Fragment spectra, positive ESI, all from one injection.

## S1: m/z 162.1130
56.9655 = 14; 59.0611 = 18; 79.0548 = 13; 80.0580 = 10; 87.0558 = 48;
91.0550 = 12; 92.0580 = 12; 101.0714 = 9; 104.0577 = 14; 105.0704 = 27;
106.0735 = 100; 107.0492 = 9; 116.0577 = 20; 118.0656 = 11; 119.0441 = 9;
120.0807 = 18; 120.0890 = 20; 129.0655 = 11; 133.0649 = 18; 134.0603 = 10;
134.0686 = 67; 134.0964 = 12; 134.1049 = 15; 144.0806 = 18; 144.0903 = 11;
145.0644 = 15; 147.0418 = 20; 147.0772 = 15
Composition C7H16NO3+; not identified further. A better scan would help confirm this. Much of the strong signal is not assigned to this ion. tR 212 s.

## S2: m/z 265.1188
69.0342 = 52 C4H5O+; 71.0498 = 42 C4H7O+; 81.0704 = 56 C6H9+; 85.0653 = 46 C5H9O+; 91.0547 = 42 C7H7+;
93.0703 = 78 C7H9+; 95.0496 = 58 C6H7O+; 95.0858 = 45 C7H11+; 99.0444 = 100 C5H7O2+; 105.0702 = 72 C8H9+;
107.0859 = 60 C8H11+; 109.0650 = 66 C7H9O+; 117.0701 = 58 C9H9+; 119.0857 = 62 C9H11+; 121.0649 = 43 C8H9O+;
123.0805 = 68 C8H11O+; 131.0856 = 43 C10H11+; 135.0807 = 53 C9H11O+; 145.0648 = 96 C10H9O+; 145.1013 = 42 C11H13+;
159.1169 = 44 C12H15+; 161.0960 = 49 C11H13O+; 173.0598 = 98 C11H9O2+ (C2H8N2O2 lost); 187.1114 = 44; 205.0857 = 89 C12H13O3+ (CH4N2O lost);
205.1220 = 56; 217.0856 = 59; 247.1324 = 98
Ion formula probably C13H17N2O4+. tR 212 s.

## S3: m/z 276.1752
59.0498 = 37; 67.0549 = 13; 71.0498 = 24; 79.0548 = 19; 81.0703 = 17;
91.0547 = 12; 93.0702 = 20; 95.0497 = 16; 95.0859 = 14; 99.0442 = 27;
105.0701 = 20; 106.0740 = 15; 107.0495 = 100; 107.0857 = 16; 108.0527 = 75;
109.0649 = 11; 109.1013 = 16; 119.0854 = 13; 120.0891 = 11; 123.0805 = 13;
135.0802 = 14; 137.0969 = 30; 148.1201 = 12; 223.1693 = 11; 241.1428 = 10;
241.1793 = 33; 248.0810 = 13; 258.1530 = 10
Ion formula probably C20H22N+. This spectrum alone may not be enough to confirm it. Much of the strong signal is not assigned to this ion. tR 212 s.

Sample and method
Source given for the study: chemicals
MS platform: Q Exactive Plus
Time: 10080 min
Material: carnitine
Dose: 1 uM
Setting: Metal surface
Data set: Swabbing Project Massive Documents data
Keywords: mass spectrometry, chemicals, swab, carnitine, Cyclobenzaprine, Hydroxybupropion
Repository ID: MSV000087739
